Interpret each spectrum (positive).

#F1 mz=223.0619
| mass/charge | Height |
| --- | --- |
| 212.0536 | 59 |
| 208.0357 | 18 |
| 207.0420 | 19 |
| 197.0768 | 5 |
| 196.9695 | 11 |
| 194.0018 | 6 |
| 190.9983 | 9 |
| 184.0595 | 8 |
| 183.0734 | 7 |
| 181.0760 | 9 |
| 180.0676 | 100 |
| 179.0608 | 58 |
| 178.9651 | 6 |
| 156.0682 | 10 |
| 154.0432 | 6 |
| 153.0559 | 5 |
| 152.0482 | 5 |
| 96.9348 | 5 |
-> Probably not a sample metabolite as such: calcium adduct ion, CaC10H15O3+. A better scan would help confirm this. It comes off at 224 s.

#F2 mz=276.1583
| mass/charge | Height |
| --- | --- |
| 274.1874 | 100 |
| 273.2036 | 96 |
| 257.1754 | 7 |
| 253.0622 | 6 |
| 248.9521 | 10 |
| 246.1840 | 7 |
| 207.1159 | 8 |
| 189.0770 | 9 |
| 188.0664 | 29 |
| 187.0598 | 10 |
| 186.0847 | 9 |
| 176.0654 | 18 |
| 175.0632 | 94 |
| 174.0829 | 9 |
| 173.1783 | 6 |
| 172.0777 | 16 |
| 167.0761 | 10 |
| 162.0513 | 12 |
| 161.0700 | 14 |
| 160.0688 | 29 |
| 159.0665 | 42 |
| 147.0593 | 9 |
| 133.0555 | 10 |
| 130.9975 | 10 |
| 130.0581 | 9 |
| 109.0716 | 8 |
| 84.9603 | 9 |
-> Best ion formula, uncertain: C16H22NO3+. A better scan would help confirm this. Much of the strong signal is not assigned to this ion. It comes off at 251 s.

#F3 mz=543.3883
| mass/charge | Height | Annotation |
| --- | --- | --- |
| 273.2053 | 16 |  |
| 272.2022 | 100 | C18H26NO+ |
| 271.1888 | 4 |  |
| 270.1851 | 22 | C18H24NO+ |
-> Best ion formula, uncertain: C36H51N2O2+. It comes off at 268 s.
Ranked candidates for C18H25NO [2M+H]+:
- 2-Nonylquinolin-4(1h)-One, CCCCCCCCCc1cc(=O)c2ccccc2[nH]1 (30%)
- something else (70%)

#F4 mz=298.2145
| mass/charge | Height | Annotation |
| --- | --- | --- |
| 298.2164 | 100 | precursor |
| 296.2003 | 17 |  |
| 274.6988 | 1 |  |
| 251.9484 | 1 |  |
| 226.1184 | 1 |  |
| 224.1067 | 1 |  |
| 211.0967 | 2 |  |
| 210.0918 | 5 |  |
| 199.1004 | 2 |  |
| 198.0926 | 5 | C13H12NO+ |
| 196.0760 | 1 |  |
| 186.0875 | 4 |  |
| 185.0768 | 3 |  |
| 184.0719 | 8 |  |
| 183.0707 | 1 |  |
| 177.0416 | 1 |  |
| 173.0806 | 21 |  |
| 172.0751 | 44 | C11H10NO+ |
| 160.0699 | 7 |  |
| 159.0666 | 50 |  |
| 158.0582 | 5 | C10H8NO+ |
| 145.0516 | 3 |  |
| 131.0706 | 1 |  |
-> [M+H]+ of C20H27NO; a weak lead is CCCCCCCCC=CCc1cc(=O)c2ccccc2[nH]1 or something close to it. Class: Quinolines and derivatives. It comes off at 272 s.
Ranked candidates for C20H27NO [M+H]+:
- CCCCCCCCC=CCc1cc(=O)c2ccccc2[nH]1 (51%)
- 2-[(E)-dec-1-enyl]-1-methylquinolin-4-one, CCCCCCCCC=Cc1cc(=O)c2ccccc2n1C (6%)
- 2-octyl-1-prop-1-enylquinolin-4-one, CC=Cn1c(CCCCCCCC)cc(=O)c2ccccc21 (4%)
- something else (39%)

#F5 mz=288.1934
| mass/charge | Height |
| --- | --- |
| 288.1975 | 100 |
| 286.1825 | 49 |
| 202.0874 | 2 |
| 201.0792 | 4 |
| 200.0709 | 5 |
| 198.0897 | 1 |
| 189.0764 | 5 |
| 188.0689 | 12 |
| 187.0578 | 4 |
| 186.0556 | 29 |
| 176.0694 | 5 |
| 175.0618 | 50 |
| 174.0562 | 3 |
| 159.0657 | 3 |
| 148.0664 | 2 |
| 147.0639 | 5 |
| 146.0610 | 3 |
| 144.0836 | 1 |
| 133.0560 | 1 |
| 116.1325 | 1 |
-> Best ion formula, uncertain: C18H26NO2+. It comes off at 291 s.

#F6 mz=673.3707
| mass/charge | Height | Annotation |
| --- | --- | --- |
| 673.3806 | 100 | precursor |
| 561.2919 | 5 |  |
| 537.2216 | 4 |  |
| 528.3256 | 4 |  |
| 527.3193 | 23 | C26H48NaO9+ |
| 504.2601 | 4 |  |
| 503.2493 | 28 |  |
| 409.1806 | 8 | C19H30NaO8+ |
| 391.1645 | 5 |  |
| 382.2683 | 14 |  |
| 381.2610 | 81 |  |
| 357.1828 | 5 |  |
| 333.1175 | 10 |  |
| 317.1311 | 6 |  |
| 315.1050 | 51 |  |
| 263.0474 | 13 |  |
| 245.0349 | 12 |  |
| 212.1373 | 4 |  |
| 211.1308 | 7 |  |
| 209.0783 | 3 |  |
| 203.0251 | 4 |  |
| 185.0145 | 5 |  |
| 177.0083 | 5 |  |
| 169.0436 | 9 |  |
| 153.1273 | 5 | C10H17O+ |
| 147.0677 | 5 |  |
| 129.0594 | 5 |  |
| 85.0254 | 7 | C2H6NaO2+ |
-> [M+Na]+ of C32H58O13; a weak lead is Rha-Rha-C10-C10, CCCCCCCC(CC(=O)O)OC(=O)CC(CCCCCCC)OC1OC(C)C(O)C(O)C1OC1OC(C)C(O)C(O)C1O or something close to it. Class: Fatty Acyls. It comes off at 295 s.
Ranked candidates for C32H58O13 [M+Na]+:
- Rha-Rha-C10-C10, CCCCCCCC(CC(=O)O)OC(=O)CC(CCCCCCC)OC1OC(C)C(O)C(O)C1OC1OC(C)C(O)C(O)C1O (63%)
- CCCCCCCC(CC(=O)O)OC(=O)CC(CCCCCCC)OC1OC(C)C(O)C(OC2OC(C)C(O)C(O)C2O)C1O (6%)
- CCCCCCCC(CC(=O)O)OC(=O)CC(CCCCCCC)OC1(OC2OC(C)C(O)C(O)C2O)COC(C)C(O)C1O (5%)
- CCCCCC(C)C(CC(=O)O)OC(=O)CC(OC1OC(C)C(O)C(O)C1OC1OC(C)C(O)C(O)C1O)C(C)CCCCC (4%)
- something else (22%)

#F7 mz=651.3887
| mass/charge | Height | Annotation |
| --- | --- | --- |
| 341.2713 | 2 |  |
| 293.1262 | 5 | C12H21O8+ |
| 275.1139 | 9 | C12H19O7+ |
| 257.1078 | 3 |  |
| 239.0916 | 9 | C12H15O5+ |
| 231.0828 | 2 |  |
| 213.0740 | 2 |  |
| 201.0775 | 3 |  |
| 189.1478 | 12 | C10H21O3+ |
| 173.1426 | 2 |  |
| 172.1405 | 14 |  |
| 171.1379 | 90 | C10H19O2+ |
| 171.0663 | 4 |  |
| 157.0499 | 4 |  |
| 154.1283 | 9 |  |
| 153.1272 | 100 | C10H17O+ |
| 153.0533 | 5 | C8H9O3+ |
| 147.0638 | 4 |  |
| 135.1156 | 21 | C10H15+ |
| 129.0539 | 5 | C6H9O3+ |
| 111.0478 | 6 |  |
| 109.0988 | 3 |  |
| 97.0663 | 5 | C6H9O+ |
| 95.0845 | 3 |  |
| 85.0317 | 4 |  |
| 83.0853 | 2 |  |
-> [M+H]+ of C32H58O13; a weak lead is Rha-Rha-C10-C10, CCCCCCCC(CC(=O)O)OC(=O)CC(CCCCCCC)OC1OC(C)C(O)C(O)C1OC1OC(C)C(O)C(O)C1O or something close to it. Class: Fatty Acyls. It comes off at 296 s.
Ranked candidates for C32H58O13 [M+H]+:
- Rha-Rha-C10-C10, CCCCCCCC(CC(=O)O)OC(=O)CC(CCCCCCC)OC1OC(C)C(O)C(O)C1OC1OC(C)C(O)C(O)C1O (62%)
- CCCCCCCC(CC(=O)O)OC(=O)CC(CCCCCCC)OC1OC(C)C(O)C(OC2OC(C)C(O)C(O)C2O)C1O (12%)
- something else (26%)

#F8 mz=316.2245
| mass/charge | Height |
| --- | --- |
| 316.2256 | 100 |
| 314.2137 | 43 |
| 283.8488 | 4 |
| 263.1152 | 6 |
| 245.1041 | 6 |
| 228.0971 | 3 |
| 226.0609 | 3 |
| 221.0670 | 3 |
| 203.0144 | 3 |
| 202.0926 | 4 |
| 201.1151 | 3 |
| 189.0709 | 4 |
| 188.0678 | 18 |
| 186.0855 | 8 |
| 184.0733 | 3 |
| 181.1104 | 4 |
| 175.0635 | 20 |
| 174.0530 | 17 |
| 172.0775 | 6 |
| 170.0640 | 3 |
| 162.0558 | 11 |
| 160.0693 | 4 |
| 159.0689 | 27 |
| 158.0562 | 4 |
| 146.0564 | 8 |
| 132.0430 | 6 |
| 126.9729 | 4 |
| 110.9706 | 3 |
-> Likely formula C20H29NO2 ([M+H]+, ion C20H30NO2+). It comes off at 303 s.

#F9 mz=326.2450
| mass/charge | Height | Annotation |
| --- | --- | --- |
| 326.2477 | 100 | precursor |
| 324.2329 | 49 |  |
| 284.1926 | 3 |  |
| 256.1852 | 3 |  |
| 243.1436 | 3 |  |
| 232.1196 | 3 |  |
| 228.1294 | 3 |  |
| 224.1177 | 5 |  |
| 213.1180 | 5 |  |
| 212.1088 | 4 | C14H14NO+ |
| 211.1074 | 3 |  |
| 209.0656 | 3 |  |
| 200.1074 | 6 | C13H14NO+ |
| 199.0994 | 5 |  |
| 198.0942 | 15 |  |
| 186.0919 | 8 | C12H12NO+ |
| 185.0822 | 13 |  |
| 184.0789 | 8 |  |
| 183.0690 | 6 |  |
| 182.0964 | 3 | C13H12N+ |
| 175.0711 | 3 |  |
| 174.0857 | 3 |  |
| 173.0776 | 5 |  |
| 172.0741 | 38 | C11H10NO+ |
| 160.0764 | 6 | C10H10NO+ |
| 159.0668 | 37 |  |
| 146.0256 | 3 |  |
| 118.0705 | 3 |  |
-> Likely formula C22H31NO ([M+H]+, ion C22H32NO+). Class: Quinolines and derivatives. It comes off at 304 s.
Ranked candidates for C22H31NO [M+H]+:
- 2-[(E)-tridec-4-enyl]-1H-quinolin-4-one, CCCCCCCCC=CCCCc1cc(=O)c2ccccc2[nH]1 (30%)
- something else (70%)

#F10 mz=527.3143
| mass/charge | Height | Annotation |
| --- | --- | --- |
| 527.3161 | 100 | precursor |
| 433.2486 | 5 |  |
| 415.2360 | 5 | C21H35O8+ |
| 409.1690 | 3 |  |
| 392.1662 | 3 |  |
| 391.1607 | 3 |  |
| 383.2628 | 3 | C18H39O8+ |
| 382.2643 | 15 |  |
| 381.2621 | 79 | C20H38NaO5+ |
| 358.1932 | 11 |  |
| 357.1897 | 51 |  |
| 331.1444 | 4 |  |
| 317.1231 | 3 |  |
| 305.1265 | 3 | C13H21O8+ |
| 287.1200 | 5 |  |
| 281.1333 | 4 |  |
| 263.1243 | 3 | C13H20NaO4+ |
| 263.0424 | 5 |  |
| 245.1081 | 5 |  |
| 245.0331 | 4 |  |
| 229.1507 | 4 |  |
| 227.0953 | 3 |  |
| 221.0196 | 4 |  |
| 211.1309 | 33 |  |
| 203.0916 | 3 | C9H15O5+ |
| 203.0234 | 5 |  |
| 185.0148 | 4 |  |
| 177.0124 | 3 |  |
-> [M+Na]+ of C26H48O9; probably Rha-C10-C10, CCCCCCCC(CC(=O)O)OC(=O)CC(CCCCCCC)OC1OC(C)C(O)C(O)C1O or a near isomer. Class: Fatty Acyls. It comes off at 318 s.
Ranked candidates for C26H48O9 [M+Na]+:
- Rha-C10-C10, CCCCCCCC(CC(=O)O)OC(=O)CC(CCCCCCC)OC1OC(C)C(O)C(O)C1O (72%)
- CCCCCCCCC(OC(=O)CC(CCCCCCC)OC1OC(C)C(O)C(O)C1O)C(=O)O (3%)
- something else (25%)

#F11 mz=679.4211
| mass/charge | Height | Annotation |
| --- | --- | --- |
| 293.1217 | 12 | C12H21O8+ |
| 275.1168 | 13 |  |
| 257.0995 | 8 | C12H17O6+ |
| 239.0940 | 14 | C12H15O5+ |
| 217.1793 | 7 | C12H25O3+ |
| 213.0724 | 4 |  |
| 201.0750 | 11 | C9H13O5+ |
| 200.1756 | 5 |  |
| 199.1696 | 76 | C12H23O2+ |
| 189.1509 | 14 |  |
| 182.1611 | 8 |  |
| 181.1567 | 68 | C12H21O+ |
| 171.1387 | 70 | C10H19O2+ |
| 164.1520 | 8 |  |
| 163.1480 | 32 | C12H19+ |
| 154.1344 | 9 |  |
| 153.1264 | 100 | C10H17O+ |
| 153.0562 | 14 | C8H9O3+ |
| 147.0596 | 9 |  |
| 136.1171 | 5 |  |
| 135.1173 | 20 | C10H15+ |
| 129.0578 | 10 |  |
| 121.1025 | 7 | C9H13+ |
| 111.1082 | 7 |  |
| 111.0416 | 5 |  |
| 107.0839 | 7 | C8H11+ |
| 97.0694 | 6 |  |
| 83.0471 | 5 |  |
-> [M+H]+ of C34H62O13; a weak lead is CCCCCCCCCC(CC(=O)OC(CCCCCCC)CC(=O)O)OC1OC(C)C(O)C(O)C1OC1OC(C)C(O)C(O)C1O or something close to it. Class: Fatty Acyls. It comes off at 324 s.
Ranked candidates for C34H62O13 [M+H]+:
- CCCCCCCCCC(CC(=O)OC(CCCCCCC)CC(=O)O)OC1OC(C)C(O)C(O)C1OC1OC(C)C(O)C(O)C1O (18%)
- CCCCCCCCCC(CC(=O)O)OC(=O)CC(CCCCCCC)OC1OC(C)C(O)C(O)C1OC1OC(C)C(O)C(O)C1O (14%)
- something else (68%)

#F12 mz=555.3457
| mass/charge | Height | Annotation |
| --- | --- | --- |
| 555.3479 | 100 | precursor |
| 461.2768 | 3 |  |
| 410.2975 | 6 |  |
| 409.2960 | 39 |  |
| 402.8796 | 3 |  |
| 385.2226 | 13 |  |
| 358.1887 | 4 |  |
| 357.1898 | 34 |  |
| 341.3114 | 3 |  |
| 340.3189 | 5 |  |
| 287.1297 | 3 | C17H19O4+ |
| 263.1230 | 4 | C13H20NaO4+ |
| 255.1254 | 5 | C13H19O5+ |
| 245.1141 | 3 |  |
| 245.0290 | 5 |  |
| 244.1293 | 3 |  |
| 239.1587 | 14 |  |
| 212.1274 | 4 |  |
| 211.1290 | 32 | C10H20NaO3+ |
| 203.0271 | 4 |  |
| 199.1674 | 3 | C12H23O2+ |
| 192.0271 | 3 |  |
| 191.0215 | 4 |  |
| 177.0045 | 3 | C5H5O7+ |
| 144.9570 | 3 |  |
| 136.0279 | 3 |  |
| 121.1026 | 3 | C9H13+ |
| 86.0272 | 3 |  |
-> [M+Na]+ of C28H52O9; a weak lead is CCCCCCCCCC(CC(=O)O)OC(=O)CC(CCCCCCC)OC1OC(C)C(O)C(O)C1O or something close to it. Class: Fatty Acyls. It comes off at 349 s.
Ranked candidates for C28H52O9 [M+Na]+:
- CCCCCCCCCC(CC(=O)O)OC(=O)CC(CCCCCCC)OC1OC(C)C(O)C(O)C1O (33%)
- CCCCCCCCCC(CC(=O)OC(CCCCCCC)CC(=O)O)OC1OC(C)C(O)C(O)C1O (13%)
- something else (54%)

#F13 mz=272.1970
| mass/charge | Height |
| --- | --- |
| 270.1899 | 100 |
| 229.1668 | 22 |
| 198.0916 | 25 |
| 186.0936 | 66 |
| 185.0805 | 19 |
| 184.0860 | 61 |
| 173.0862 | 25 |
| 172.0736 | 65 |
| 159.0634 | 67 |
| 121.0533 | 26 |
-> Probably not a sample metabolite as such: magnesium adduct ion, MgC13H27N3Na+. A better scan would help confirm this. It comes off at 352 s.

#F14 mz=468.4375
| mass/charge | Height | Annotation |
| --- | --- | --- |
| 468.4376 | 18 | precursor |
| 425.2379 | 4 |  |
| 416.2947 | 6 |  |
| 412.3634 | 4 |  |
| 394.3779 | 3 |  |
| 370.3541 | 6 |  |
| 369.3561 | 13 |  |
| 368.6912 | 3 |  |
| 368.3526 | 100 | C23H46NO2+ |
| 367.9207 | 3 |  |
| 357.1603 | 4 |  |
| 333.2064 | 4 |  |
| 329.3199 | 4 |  |
| 328.3174 | 27 | C20H42NO2+ |
| 324.9735 | 4 |  |
| 322.1987 | 6 |  |
| 312.3021 | 15 |  |
| 311.2949 | 57 | C20H39O2+ |
| 267.2698 | 4 | C18H35O+ |
| 140.0642 | 8 |  |
| 131.0852 | 4 |  |
| 102.0898 | 24 | C5H12NO+ |
-> [M+H]+ of C29H57NO3; a weak lead is CCCCCCCCCCCCCCCCCC(=O)OCCN1C(C)(C)CC(O)CC1(C)C or something close to it. Class: Fatty Acyls. It comes off at 353 s.
Ranked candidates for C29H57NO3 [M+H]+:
- CCCCCCCCCCCCCCCCCC(=O)OCCN1C(C)(C)CC(O)CC1(C)C (60%)
- something else (40%)

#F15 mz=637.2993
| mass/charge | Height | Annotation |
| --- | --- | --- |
| 637.3047 | 13 | precursor |
| 583.2426 | 6 |  |
| 582.2488 | 34 |  |
| 581.2429 | 100 | C29H43O8P2+ loss of C4H8 |
| 562.6580 | 2 |  |
| 526.1817 | 17 |  |
| 525.1800 | 34 | C25H35O8P2+ |
| 469.1195 | 7 | C21H27O8P2+ |
| 450.1737 | 3 |  |
| 413.0634 | 4 |  |
| 395.0752 | 3 |  |
| 394.0905 | 8 |  |
| 393.0860 | 44 | C15H23O8P2+ |
| 376.6827 | 2 |  |
| 355.0313 | 4 |  |
| 351.1752 | 2 |  |
| 338.0282 | 8 |  |
| 337.0243 | 61 |  |
| 313.1263 | 2 |  |
| 260.9884 | 4 |  |
| 242.0517 | 2 |  |
| 239.0459 | 6 |  |
| 227.0520 | 4 |  |
| 181.0232 | 3 |  |
| 163.0191 | 4 |  |
| 148.1206 | 4 |  |
| 147.1150 | 22 | C11H15+ |
| 83.0484 | 2 |  |
-> Best ion formula, uncertain: C33H51O8P2+. It comes off at 377 s.
Ranked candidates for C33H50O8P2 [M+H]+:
- CC(C)(C)c1ccc(OP2(=O)OCC3(CO2)COP(=O)(Oc2ccc(C(C)(C)C)cc2C(C)(C)C)OC3)c(C(C)(C)C)c1 (47%)
- something else (53%)

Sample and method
Organism: Pseudomonas aeruginosa
Instrument: microTOF LC
Strain: PA14
Genotype: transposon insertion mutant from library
Extract: ethyl acetate/methanol
Project: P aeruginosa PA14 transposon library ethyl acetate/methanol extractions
Tags: proteomics
